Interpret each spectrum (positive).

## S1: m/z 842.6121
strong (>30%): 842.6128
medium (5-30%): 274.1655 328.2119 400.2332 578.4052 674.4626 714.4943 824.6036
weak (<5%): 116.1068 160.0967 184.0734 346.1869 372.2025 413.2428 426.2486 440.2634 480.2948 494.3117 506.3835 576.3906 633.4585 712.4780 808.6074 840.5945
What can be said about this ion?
Losses from the precursor: H2O to 824.6036. Small ions: 160.0967 C7H14NO3+, 116.1068 C6H14NO+. Eluted at 1209 s.

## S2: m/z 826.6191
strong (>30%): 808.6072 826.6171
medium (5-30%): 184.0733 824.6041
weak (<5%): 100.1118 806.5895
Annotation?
Losses from the precursor: H2O to 808.6072. Small ions: 100.1118 C6H14N+. Eluted at 1205 s.

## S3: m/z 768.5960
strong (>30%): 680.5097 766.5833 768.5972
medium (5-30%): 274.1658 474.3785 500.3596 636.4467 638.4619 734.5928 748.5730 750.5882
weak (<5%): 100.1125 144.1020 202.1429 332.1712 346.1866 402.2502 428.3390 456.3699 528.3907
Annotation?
Small ions: 144.1020 C7H14NO2+, 100.1125 C6H14N+. Eluted at 1210 s.

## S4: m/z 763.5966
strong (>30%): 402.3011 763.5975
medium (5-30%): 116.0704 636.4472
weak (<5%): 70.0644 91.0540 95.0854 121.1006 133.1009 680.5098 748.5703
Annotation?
Small ions: 116.0704 C5H10NO2+, 95.0854 C7H11+, 70.0644 C4H8N+. Eluted at 1209 s.

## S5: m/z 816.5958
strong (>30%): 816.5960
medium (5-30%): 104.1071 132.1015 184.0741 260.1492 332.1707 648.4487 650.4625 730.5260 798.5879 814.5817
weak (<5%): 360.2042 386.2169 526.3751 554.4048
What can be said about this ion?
Small ions: 132.1015 C6H14NO2+, 104.1071 C5H14NO+. Eluted at 1203 s.

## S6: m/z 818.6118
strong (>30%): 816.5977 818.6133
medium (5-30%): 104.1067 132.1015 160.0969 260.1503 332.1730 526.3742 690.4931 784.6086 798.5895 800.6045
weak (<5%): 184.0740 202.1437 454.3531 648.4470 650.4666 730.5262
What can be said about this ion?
Small ions: 160.0969 C7H14NO3+, 104.1067 C5H14NO+. Eluted at 1205 s.

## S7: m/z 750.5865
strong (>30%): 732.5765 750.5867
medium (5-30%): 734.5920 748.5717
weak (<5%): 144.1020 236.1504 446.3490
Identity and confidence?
Tentative composition C44H80NO8+. Eluted at 1210 s.

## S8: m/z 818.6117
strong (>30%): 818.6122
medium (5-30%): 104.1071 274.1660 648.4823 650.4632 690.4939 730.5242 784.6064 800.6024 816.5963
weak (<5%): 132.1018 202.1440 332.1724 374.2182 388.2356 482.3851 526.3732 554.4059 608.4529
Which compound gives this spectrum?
Losses from the precursor: H2O to 800.6024. Small ions: 132.1018 C6H14NO2+, 104.1071 C5H14NO+. Eluted at 1208 s.

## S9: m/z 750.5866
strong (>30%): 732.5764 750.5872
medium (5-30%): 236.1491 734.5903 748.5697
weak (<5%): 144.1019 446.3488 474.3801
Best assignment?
Tentative composition C44H80NO8+. (p = 0.61). Eluted at 1208 s.
Assigned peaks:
m/z 144.1019 C7H14NO2+
m/z 236.1491 C10H22NO5+
m/z 446.3488 C24H48NO6+
m/z 474.3801 C26H52NO6+
m/z 732.5764 C44H78NO7+ loss of H2O
m/z 750.5872 C44H80NO8+ (precursor)

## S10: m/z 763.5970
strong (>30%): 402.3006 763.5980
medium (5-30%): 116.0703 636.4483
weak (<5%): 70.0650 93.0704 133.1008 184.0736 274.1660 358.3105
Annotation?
Small ions: 116.0703 C5H10NO2+, 70.0650 C4H8N+. Eluted at 1210 s.

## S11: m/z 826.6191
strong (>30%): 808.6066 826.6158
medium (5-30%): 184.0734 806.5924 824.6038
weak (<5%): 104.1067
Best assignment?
Losses from the precursor: H2O to 808.6066. Small ions: 104.1067 C5H14NO+. Eluted at 1204 s.

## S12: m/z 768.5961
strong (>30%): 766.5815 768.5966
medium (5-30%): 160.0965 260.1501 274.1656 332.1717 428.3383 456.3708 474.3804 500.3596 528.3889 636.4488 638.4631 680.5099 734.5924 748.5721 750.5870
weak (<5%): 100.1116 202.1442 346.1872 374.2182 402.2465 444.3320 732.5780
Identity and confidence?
Losses from the precursor: H2O to 750.5870. Small ions: 160.0965 C7H14NO3+, 100.1116 C6H14N+. Eluted at 1211 s.

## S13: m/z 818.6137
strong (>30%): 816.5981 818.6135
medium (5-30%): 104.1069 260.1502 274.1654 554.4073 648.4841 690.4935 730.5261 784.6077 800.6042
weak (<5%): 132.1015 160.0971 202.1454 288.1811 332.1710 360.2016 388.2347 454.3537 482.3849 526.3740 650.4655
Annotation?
Losses from the precursor: H2O to 800.6042. Small ions: 160.0971 C7H14NO3+, 104.1069 C5H14NO+. Eluted at 1207 s.

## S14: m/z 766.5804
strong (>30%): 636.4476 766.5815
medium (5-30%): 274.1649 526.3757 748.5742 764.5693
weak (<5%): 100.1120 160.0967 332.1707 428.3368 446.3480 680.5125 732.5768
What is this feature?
Small ions: 160.0967 C7H14NO3+, 100.1120 C6H14N+. Eluted at 1204 s.

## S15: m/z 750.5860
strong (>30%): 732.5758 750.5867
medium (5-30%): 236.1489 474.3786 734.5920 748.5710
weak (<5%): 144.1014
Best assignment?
Tentative composition C44H80NO8+. (p = 0.61). Eluted at 1207 s.
Assigned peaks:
m/z 144.1014 C7H14NO2+
m/z 236.1489 C10H22NO5+
m/z 474.3786 C26H52NO6+
m/z 732.5758 C44H78NO7+ loss of H2O
m/z 750.5867 C44H80NO8+ (precursor)

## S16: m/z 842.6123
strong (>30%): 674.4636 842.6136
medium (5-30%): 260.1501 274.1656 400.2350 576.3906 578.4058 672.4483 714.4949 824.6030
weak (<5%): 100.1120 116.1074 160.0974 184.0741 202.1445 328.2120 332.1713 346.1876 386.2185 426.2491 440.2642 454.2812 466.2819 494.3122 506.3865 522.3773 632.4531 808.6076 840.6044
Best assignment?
Losses from the precursor: H2O to 824.6030. Small ions: 116.1074 C6H14NO+, 100.1120 C6H14N+. Eluted at 1212 s.

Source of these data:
Organism or sample type: Dictyota menstrualis
MS platform: impact II
Preparation in this study: Organic extracts (MeOH; BuOH and EtOAc fractions of Dichothrix) analyzed by LC-MS/MS on a Bruker impact II.
Data set: Sea Urchin Feeding studies
Accession: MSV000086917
